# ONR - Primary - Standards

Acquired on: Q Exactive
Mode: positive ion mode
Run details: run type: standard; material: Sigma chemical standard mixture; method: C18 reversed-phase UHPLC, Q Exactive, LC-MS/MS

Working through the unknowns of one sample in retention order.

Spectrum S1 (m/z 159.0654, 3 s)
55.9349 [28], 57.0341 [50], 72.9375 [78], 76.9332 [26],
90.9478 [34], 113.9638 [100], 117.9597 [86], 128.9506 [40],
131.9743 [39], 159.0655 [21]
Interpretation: Best ion formula, uncertain: C7H11O4+. This spectrum alone may not be enough to confirm it. Much of the strong signal is not assigned to this ion.

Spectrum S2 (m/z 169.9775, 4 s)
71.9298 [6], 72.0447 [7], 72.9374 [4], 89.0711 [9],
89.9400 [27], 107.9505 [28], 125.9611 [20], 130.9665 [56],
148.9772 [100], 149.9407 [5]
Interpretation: Reads as inorganic or metal-containing ion.

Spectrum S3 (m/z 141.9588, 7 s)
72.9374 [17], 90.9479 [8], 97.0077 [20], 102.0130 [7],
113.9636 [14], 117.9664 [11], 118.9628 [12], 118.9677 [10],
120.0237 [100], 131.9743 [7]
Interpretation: Reads as inorganic or metal-containing ion.

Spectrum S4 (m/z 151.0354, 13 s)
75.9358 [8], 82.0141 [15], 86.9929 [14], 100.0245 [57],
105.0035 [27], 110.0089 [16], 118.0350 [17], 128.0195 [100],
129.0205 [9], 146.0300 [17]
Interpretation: Probably not a sample metabolite as such: magnesium adduct ion, MgC5H7N2O2+.

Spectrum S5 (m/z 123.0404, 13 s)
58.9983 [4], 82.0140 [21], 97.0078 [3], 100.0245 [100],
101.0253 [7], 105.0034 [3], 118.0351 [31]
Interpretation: Probably not a sample metabolite as such: magnesium adduct ion, MgC4H7N2O+.

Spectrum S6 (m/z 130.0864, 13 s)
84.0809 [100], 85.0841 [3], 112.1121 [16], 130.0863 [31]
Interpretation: Tentatively Pipecolic acid, O=C(O)C1CCCCN1 (C6H11NO2, [M+H]+).
Possible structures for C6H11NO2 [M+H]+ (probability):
Pipecolic acid, O=C(O)C1CCCCN1 0.61
something else 0.39
Peaks:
84.0809: C5H10N+
130.0863: precursor

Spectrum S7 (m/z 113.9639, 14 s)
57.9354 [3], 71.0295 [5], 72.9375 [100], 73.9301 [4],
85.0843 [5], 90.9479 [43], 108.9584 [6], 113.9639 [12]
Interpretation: Probably not a sample metabolite as such: iron adduct ion, FeC2H4NO+.

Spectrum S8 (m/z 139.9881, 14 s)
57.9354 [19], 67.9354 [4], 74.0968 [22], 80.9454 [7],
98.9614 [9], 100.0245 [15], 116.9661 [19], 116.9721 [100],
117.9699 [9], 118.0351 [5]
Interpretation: Reads as inorganic or metal-containing ion.

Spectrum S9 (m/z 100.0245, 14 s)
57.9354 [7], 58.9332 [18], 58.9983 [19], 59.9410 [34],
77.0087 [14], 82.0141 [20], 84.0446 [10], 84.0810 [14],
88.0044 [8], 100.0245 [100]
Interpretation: Precursor loses H2O to 82.0141.

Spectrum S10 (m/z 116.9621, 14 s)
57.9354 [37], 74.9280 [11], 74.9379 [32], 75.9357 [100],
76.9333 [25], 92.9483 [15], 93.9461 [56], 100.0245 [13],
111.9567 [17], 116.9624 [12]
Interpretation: Reads as inorganic or metal-containing ion.

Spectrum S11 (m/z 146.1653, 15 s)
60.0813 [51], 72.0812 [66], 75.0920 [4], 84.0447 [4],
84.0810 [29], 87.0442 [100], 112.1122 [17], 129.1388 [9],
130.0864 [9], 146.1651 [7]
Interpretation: Ion formula C7H20N3+; adduct and structure open.

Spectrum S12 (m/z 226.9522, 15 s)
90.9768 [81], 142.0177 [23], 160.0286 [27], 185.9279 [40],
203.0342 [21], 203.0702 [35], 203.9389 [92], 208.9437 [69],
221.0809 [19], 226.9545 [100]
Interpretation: Reads as inorganic or metal-containing ion.

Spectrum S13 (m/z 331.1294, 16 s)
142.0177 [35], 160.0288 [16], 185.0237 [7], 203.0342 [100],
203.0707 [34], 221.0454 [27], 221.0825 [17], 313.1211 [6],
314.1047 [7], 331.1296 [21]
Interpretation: Best ion formula, uncertain: C17H19N2O5+.
Peaks:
203.0342: C11H7O4+
203.0707: C12H11O3+
221.0454: C11H9O5+
331.1296: precursor

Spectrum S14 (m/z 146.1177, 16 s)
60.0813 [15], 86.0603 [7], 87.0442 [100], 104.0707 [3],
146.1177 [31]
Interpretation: Tentatively Deoxycarnitine, C[N+](C)(C)CCCC(=O)O (C7H16NO2, [M]+).
Possible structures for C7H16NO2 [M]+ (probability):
Deoxycarnitine, C[N+](C)(C)CCCC(=O)O 0.61
Acetylcholine, CC(=O)OCC[N+](C)(C)C 0.10
something else 0.29
Peaks:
60.0813: C3H10N+
86.0603: C4H8NO+
87.0442: C4H7O2+
146.1177: precursor

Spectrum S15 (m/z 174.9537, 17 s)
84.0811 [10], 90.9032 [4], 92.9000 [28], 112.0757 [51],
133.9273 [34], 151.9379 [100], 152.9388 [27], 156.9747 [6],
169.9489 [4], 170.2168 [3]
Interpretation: Reads as inorganic or metal-containing ion.

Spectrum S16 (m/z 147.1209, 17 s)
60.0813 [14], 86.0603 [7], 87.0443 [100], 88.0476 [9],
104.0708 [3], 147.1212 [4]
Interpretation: Tentatively Deoxycarnitine, C[N+](C)(C)CCCC(=O)O (C7H16NO2, [M]+). What was isolated is the M+1 isotope of that ion.

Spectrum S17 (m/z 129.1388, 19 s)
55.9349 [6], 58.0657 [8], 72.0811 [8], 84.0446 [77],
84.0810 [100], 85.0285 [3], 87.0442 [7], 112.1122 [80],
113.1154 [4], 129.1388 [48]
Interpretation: Likely formula C7H16N2 ([M+H]+, ion C7H17N2+).
Possible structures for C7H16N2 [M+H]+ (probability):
3-pyrrolidin-1-ylpropan-1-amine, NCCCN1CCCC1 0.28
3-(butylideneamino)propan-1-amine, CCCC=NCCCN 0.04
something else 0.68
Peaks:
58.0657: C3H8N+
72.0811: C4H10N+
84.0810: C5H10N+
112.1122: C7H14N+
129.1388: precursor

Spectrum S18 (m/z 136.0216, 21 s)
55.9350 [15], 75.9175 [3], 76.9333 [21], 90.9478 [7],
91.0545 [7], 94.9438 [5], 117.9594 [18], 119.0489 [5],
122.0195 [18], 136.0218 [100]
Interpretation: Reads as inorganic or metal-containing ion.

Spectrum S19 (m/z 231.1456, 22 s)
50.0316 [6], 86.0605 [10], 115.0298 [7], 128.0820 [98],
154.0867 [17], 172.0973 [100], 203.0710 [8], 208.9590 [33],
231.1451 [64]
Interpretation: Unassigned.

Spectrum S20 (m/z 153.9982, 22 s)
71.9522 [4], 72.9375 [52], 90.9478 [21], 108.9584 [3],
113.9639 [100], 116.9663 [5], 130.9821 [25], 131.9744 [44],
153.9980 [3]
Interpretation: Reads as inorganic or metal-containing ion.

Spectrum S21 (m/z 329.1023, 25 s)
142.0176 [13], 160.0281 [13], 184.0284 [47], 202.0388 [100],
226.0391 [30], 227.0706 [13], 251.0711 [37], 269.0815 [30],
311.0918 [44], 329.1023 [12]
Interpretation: Precursor loses H2O to 311.0918, C2H4O2 to 269.0815.

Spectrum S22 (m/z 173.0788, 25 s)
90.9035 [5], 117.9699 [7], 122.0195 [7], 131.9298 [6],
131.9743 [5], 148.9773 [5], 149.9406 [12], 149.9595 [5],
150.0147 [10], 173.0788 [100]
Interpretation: Best ion formula, uncertain: C6H14NaO4+. This ion alone may not settle the call.

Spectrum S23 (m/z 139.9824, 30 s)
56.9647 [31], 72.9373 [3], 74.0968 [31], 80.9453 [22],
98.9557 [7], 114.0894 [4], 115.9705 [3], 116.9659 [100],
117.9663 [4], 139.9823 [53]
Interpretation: Reads as inorganic or metal-containing ion.

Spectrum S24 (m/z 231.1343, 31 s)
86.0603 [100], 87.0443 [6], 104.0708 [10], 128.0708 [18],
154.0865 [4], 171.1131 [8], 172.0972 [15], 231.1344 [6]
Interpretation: Tentatively 4-(4-acetamidobutanoylamino)butanoic acid, CC(=O)NCCCC(=O)NCCCC(=O)O (C10H18N2O4, [M+H]+).
Possible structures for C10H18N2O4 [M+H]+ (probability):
4-(4-acetamidobutanoylamino)butanoic acid, CC(=O)NCCCC(=O)NCCCC(=O)O 0.55
something else 0.45
Peaks:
86.0603: C4H8NO+
87.0443: C4H7O2+
104.0708: C4H10NO2+
128.0708: C6H10NO2+
171.1131: C8H15N2O2+
172.0972: C8H14NO3+
231.1344: precursor

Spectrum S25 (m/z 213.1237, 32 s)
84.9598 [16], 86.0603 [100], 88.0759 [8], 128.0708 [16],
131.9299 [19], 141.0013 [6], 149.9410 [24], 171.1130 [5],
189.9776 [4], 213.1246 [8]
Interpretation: Likely formula C10H16N2O3 ([M+H]+, ion C10H17N2O3+).
Peaks:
86.0603: C4H8NO+
88.0759: C4H10NO+
128.0708: C6H10NO2+
171.1130: C8H15N2O2+
213.1246: precursor

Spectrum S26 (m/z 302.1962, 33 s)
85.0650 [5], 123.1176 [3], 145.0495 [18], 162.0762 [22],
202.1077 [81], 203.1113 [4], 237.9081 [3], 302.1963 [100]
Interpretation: Likely CC1(C)CC(O)CC(C)(C)N1CCOC(=O)CCC(=O)O (C15H27NO5, [M+H]+).
Possible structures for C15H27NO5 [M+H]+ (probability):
CC1(C)CC(O)CC(C)(C)N1CCOC(=O)CCC(=O)O 0.73
something else 0.27
Peaks:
85.0650: C5H9O+
145.0495: C6H9O4+
162.0762: C6H12NO4+
202.1077: C9H16NO4+
302.1963: precursor

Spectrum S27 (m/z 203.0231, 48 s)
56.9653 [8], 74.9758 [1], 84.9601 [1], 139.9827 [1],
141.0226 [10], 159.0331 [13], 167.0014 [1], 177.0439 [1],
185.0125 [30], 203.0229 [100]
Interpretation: Probably not a sample metabolite as such: calcium adduct ion, CaC6H11O5+.

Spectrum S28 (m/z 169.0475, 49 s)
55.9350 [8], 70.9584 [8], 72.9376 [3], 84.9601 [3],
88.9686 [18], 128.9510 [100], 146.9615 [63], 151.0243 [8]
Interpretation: Ion formula C6H10NaO4+; adduct and structure open. This ion alone may not settle the call. Much of the strong signal is not assigned to this ion.

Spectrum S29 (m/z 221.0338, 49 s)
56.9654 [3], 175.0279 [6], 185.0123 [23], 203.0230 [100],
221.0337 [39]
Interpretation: Reads as metal adduct ion.

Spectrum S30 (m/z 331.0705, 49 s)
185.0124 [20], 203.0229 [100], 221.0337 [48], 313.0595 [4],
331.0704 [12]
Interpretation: Formula candidates: C10H21O8P2+ 0.54. If right, neutral C10H20O8P2, [M+H]+. Under C10H21O8P2+: fragments: 221.0337 C4H15O6P2+, 203.0229 C4H13O5P2+, 185.0124 C4H11O4P2+. Precursor loses C6H10O4 to 185.0124.
